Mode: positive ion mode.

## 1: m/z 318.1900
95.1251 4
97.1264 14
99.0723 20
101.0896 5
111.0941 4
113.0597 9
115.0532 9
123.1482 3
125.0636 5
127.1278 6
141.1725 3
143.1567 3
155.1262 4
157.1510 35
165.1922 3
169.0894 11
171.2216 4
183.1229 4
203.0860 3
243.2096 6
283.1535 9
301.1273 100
Composition C15H28NO6+; not identified further. A better scan would help confirm this. Much of the strong signal is not assigned to this ion. Observed at 1.9 min.

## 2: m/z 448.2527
95.0855 12 C7H11+
97.0643 100 C6H9O+
99.0436 66 C5H7O2+
101.0593 31 C5H9O2+
107.0835 7
109.0645 28 C7H9O+
111.0437 12 C6H7O2+
111.0803 20 C7H11O+
113.0595 43 C6H9O2+
115.0750 73 C6H11O2+
123.0800 31 C8H11O+
125.0592 17 C7H9O2+
127.0752 14 C7H11O2+
131.0700 30 C6H11O3+
137.0955 8 C9H13O+
141.0907 19 C8H13O2+
157.0856 14 C8H13O3+
165.0916 6
169.0856 68 C9H13O3+
178.9332 6
204.1215 9 C9H18NO4+
318.1875 9
Tentative composition C21H38NO9+. Observed at 1.9 min.

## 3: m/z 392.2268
97.0642 93 C6H9O+
99.0436 100 C5H7O2+
101.0591 48 C5H9O2+
109.0645 21 C7H9O+
111.0436 14 C6H7O2+
111.0801 28 C7H11O+
113.0591 62 C6H9O2+
115.0751 40 C6H11O2+
121.1008 18 C9H13+
123.0802 35 C8H11O+
127.0745 24 C7H11O2+
131.0703 27 C6H11O3+
137.0964 16 C9H13O+
141.0909 28 C8H13O2+
149.0231 22 C8H5O3+
157.0862 12 C8H13O3+
164.1065 19 C10H14NO+
169.0858 20 C9H13O3+
308.2853 13
333.1740 14
373.2779 11
374.2338 19
Tentative composition C18H34NO8+. Observed at 1.9 min.

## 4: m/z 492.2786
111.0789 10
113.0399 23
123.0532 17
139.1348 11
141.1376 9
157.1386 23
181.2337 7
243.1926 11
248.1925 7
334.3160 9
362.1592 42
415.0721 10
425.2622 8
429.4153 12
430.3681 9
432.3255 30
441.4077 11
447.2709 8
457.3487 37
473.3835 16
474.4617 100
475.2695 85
Composition C23H42NO10+; not identified further. A better scan would help confirm this. Much of the strong signal is not assigned to this ion. Observed at 2.0 min.

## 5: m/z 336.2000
96.0730 30
101.0596 39 C5H9O2+
115.0759 52 C6H11O2+
123.0805 67 C8H11O+
131.0703 50 C6H11O3+
137.0966 48 C9H13O+
138.0919 48 C8H12NO+
162.1269 42 C11H16N+
164.1074 54 C10H14NO+
204.1382 46 C13H18NO+
222.1485 52 C13H20NO2+
231.1563 28
235.9127 33
254.0332 31
259.0974 29
276.1276 35
315.9408 31
318.2068 100
Tentative composition C15H30NO7+. Another ion of the same compound would help confirm this. Observed at 2.0 min.

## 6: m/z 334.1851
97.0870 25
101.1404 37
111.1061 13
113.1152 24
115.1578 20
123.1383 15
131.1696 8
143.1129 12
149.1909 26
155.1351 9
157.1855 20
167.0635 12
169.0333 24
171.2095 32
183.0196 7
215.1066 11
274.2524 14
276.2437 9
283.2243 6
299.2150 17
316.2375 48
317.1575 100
Composition C15H28NO7+; not identified further. A better scan would help confirm this. Much of the strong signal is not assigned to this ion. Observed at 2.0 min.

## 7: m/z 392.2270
95.0854 15 C7H11+
97.0644 72 C6H9O+
99.0435 100 C5H7O2+
101.0596 33 C5H9O2+
109.0646 16 C7H9O+
111.0434 17 C6H7O2+
111.0797 23 C7H11O+
113.0591 72 C6H9O2+
115.0749 39 C6H11O2+
123.0800 28 C8H11O+
125.0595 15 C7H9O2+
127.0749 20 C7H11O2+
131.0699 29 C6H11O3+
139.0752 15 C8H11O2+
141.0919 14
157.0852 24 C8H13O3+
169.0866 14
178.9022 13
283.2263 15 C17H31O3+
301.3411 12
374.2225 13
374.2924 14
Tentative composition C18H34NO8+. Observed at 2.1 min.

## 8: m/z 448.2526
95.0854 14 C7H11+
97.0643 100 C6H9O+
99.0436 79 C5H7O2+
101.0594 34 C5H9O2+
109.0645 37 C7H9O+
111.0436 16 C6H7O2+
111.0801 23 C7H11O+
113.0594 45 C6H9O2+
115.0750 85 C6H11O2+
121.1008 13 C9H13+
123.0800 34 C8H11O+
125.0593 19 C7H9O2+
127.0760 11
131.0699 46 C6H11O3+
137.0959 14 C9H13O+
141.0906 21 C8H13O2+
142.0988 9
157.0854 21 C8H13O3+
165.0900 11 C10H13O2+
169.0855 85 C9H13O3+
187.0947 10
318.1902 11 C15H28NO6+
Tentative composition C21H38NO9+. Observed at 2.1 min.

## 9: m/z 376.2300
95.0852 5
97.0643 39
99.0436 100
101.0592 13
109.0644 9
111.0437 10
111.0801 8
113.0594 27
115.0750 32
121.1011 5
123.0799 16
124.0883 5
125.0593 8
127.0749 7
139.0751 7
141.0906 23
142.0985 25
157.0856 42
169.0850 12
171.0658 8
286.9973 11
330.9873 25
Formula candidates: C16H35NNaO7+ (87% of fragment height). If right, neutral C16H35NO7, [M+Na]+. If C16H35NNaO7+: peaks explained: 169.0850 C9H13O3+, 157.0856 C8H13O3+, 141.0906 C8H13O2+, 139.0751 C8H11O2+, 127.0749 C7H11O2+, 125.0593 C7H9O2+, 123.0799 C8H11O+, 121.1011 C9H13+, 115.0750 C6H11O2+, 113.0594 C6H9O2+, 111.0801 C7H11O+, 111.0437 C6H7O2+, 109.0644 C7H9O+, 101.0592 C5H9O2+, 99.0436 C5H7O2+, 97.0643 C6H9O+, 95.0852 C7H11+. Observed at 2.1 min.

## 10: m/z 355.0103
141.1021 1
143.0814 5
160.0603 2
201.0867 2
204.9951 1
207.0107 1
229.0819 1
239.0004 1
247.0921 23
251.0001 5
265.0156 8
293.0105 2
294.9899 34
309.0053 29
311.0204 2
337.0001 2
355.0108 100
Neutral losses: CH2O2 to 309.0053, C2H4O2 to 294.9899. By mass alone: 143.0814 C6H11N2O2+. Observed at 2.1 min.

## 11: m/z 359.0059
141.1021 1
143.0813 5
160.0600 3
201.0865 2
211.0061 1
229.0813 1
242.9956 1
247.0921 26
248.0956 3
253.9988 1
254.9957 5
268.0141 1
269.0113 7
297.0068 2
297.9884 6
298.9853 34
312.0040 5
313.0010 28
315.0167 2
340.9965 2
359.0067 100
Neutral losses: CH2O2 to 313.0010, C2H4O2 to 298.9853. By mass alone: 143.0813 C6H11N2O2+. Observed at 2.1 min.

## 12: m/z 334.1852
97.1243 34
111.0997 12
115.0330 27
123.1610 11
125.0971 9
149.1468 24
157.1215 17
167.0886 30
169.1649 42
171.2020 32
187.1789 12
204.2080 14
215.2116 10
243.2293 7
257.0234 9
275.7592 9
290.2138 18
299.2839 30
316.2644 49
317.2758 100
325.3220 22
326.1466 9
Composition C15H28NO7+; not identified further. A better scan would help confirm this. Much of the strong signal is not assigned to this ion. Observed at 2.2 min.

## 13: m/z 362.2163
95.0845 18 C7H11+
97.0643 67 C6H9O+
99.0436 100 C5H7O2+
101.0592 37 C5H9O2+
111.0802 35 C7H11O+
113.0592 53 C6H9O2+
115.0747 42 C6H11O2+
121.1017 11 C9H13+
123.0793 21 C8H11O+
124.8447 7
131.0702 19 C6H11O3+
141.0905 11 C8H13O2+
157.0853 29 C8H13O3+
221.0901 7
221.9464 8
338.1080 8
Ion C17H32NO7+, likely [M+NH4]+ of C17H28O7; structure open. Observed at 2.2 min.

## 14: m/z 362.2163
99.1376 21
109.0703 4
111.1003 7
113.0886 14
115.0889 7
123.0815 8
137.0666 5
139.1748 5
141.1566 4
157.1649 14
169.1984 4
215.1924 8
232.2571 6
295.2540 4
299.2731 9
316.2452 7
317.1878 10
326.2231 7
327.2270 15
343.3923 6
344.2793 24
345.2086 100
Composition C17H32NO7+; not identified further. A better scan would help confirm this. Much of the strong signal is not assigned to this ion. Observed at 2.2 min.

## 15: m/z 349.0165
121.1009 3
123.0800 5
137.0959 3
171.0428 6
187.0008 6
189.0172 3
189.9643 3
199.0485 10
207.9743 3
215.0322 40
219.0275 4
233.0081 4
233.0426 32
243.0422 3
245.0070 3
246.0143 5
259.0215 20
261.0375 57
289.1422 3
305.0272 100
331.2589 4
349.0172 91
Formula candidates: C9H10N4O9P+ (78% of fragment height). Neutral losses: CO2 to 305.0272. Observed at 2.2 min.

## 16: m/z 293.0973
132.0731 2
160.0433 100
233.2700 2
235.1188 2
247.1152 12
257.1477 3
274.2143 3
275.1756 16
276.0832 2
Composition C10H17N2O8+; not identified further. A better scan would help confirm this. Much of the strong signal is not assigned to this ion. Observed at 2.3 min.

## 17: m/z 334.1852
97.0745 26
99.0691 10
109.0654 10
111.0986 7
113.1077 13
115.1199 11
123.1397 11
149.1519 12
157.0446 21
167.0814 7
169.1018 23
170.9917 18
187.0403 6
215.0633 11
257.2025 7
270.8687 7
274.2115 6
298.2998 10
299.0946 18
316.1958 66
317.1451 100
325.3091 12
Tentative composition C15H28NO7+. A better scan would help confirm this. Observed at 2.4 min.

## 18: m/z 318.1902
95.0853 6 C7H11+
97.0643 45 C6H9O+
99.0436 100 C5H7O2+
101.0593 17 C5H9O2+
109.0645 7 C7H9O+
109.1005 5 C8H13+
111.0442 4
111.0802 4 C7H11O+
113.0594 12 C6H9O2+
115.0750 36 C6H11O2+
123.0803 9 C8H11O+
125.0595 6 C7H9O2+
127.0751 3
137.0959 6 C9H13O+
141.0908 9 C8H13O2+
143.0707 3
145.0494 6 C6H9O4+
157.0856 42 C8H13O3+
165.0900 3
169.0855 7 C9H13O3+
201.0544 7
203.0912 3
Ion C15H28NO6+, likely [M+NH4]+ of C15H24O6; structure open. Observed at 2.4 min.
Chance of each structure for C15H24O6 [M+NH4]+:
- CC=COC1C(C2COC(C)(C)O2)OC2OC(C)(C)OC21 (0.11)
- none of these (0.89)

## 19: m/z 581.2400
253.1269 12
285.2303 4
295.1320 100 C19H19O3+
297.1583 3
537.3107 17
562.3383 2
563.3380 8
Tentative composition C33H33N4O6+. A better scan would help confirm this. Observed at 2.4 min.

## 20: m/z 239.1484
109.1008 2
111.0438 3
113.0593 3
123.0801 4 C8H11O+
133.0856 100 C6H13O3+ from *CCOCCOCCO
137.0963 2
151.0961 9 C6H15O4+ from *OCCOCCOCCO
151.1111 3
175.1114 3
177.1118 10 C8H17O4+ from *CCOCCOCCOCCO
179.1064 5
181.0854 7
193.1217 7
195.1222 9 C8H19O5+ (C2H4O lost)
221.1166 6
221.1519 3
239.1483 22 C10H23O6+ precursor
[M+H]+ of C10H22O6, probably pentaethylene glycol, OCCOCCOCCOCCOCCO. Observed at 2.5 min.
Chance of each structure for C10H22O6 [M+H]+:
- pentaethylene glycol, OCCOCCOCCOCCOCCO (0.89)
- none of these (0.11)

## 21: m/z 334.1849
97.0642 100 C6H9O+
99.0436 56 C5H7O2+
101.0589 46 C5H9O2+
109.0647 41 C7H9O+
112.9821 17
113.0592 31 C6H9O2+
115.0752 46 C6H11O2+
116.0736 13
123.0799 25 C8H11O+
131.0698 56 C6H11O3+
169.0859 46 C9H13O3+
191.0410 14
215.1272 41 C11H19O4+
231.7995 19
302.1395 57
316.1879 19
318.3415 19
321.7177 14
Tentative composition C15H28NO7+. The call may need more than this one scan. Observed at 2.5 min.

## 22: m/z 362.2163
97.0644 10 C6H9O+
98.9881 2
99.0436 11 C5H7O2+
101.0594 4
104.9919 8
111.0801 3
113.0589 6 C6H9O2+
115.0747 6 C6H11O2+
122.0154 100
128.9534 3
131.0704 4
138.0437 6
157.0853 3
174.0173 3
181.7840 2
201.0845 2
203.9733 2
280.0040 15
302.1402 3
354.2901 2
Ion C17H32NO7+, likely [M+NH4]+ of C17H28O7; structure open. A better scan would help confirm this. Observed at 2.6 min.

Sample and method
MS platform: LTQ Velos ETD
Method: LC-MS/MS lipidomics, positive mode
Run type: pooled QC
Dataset: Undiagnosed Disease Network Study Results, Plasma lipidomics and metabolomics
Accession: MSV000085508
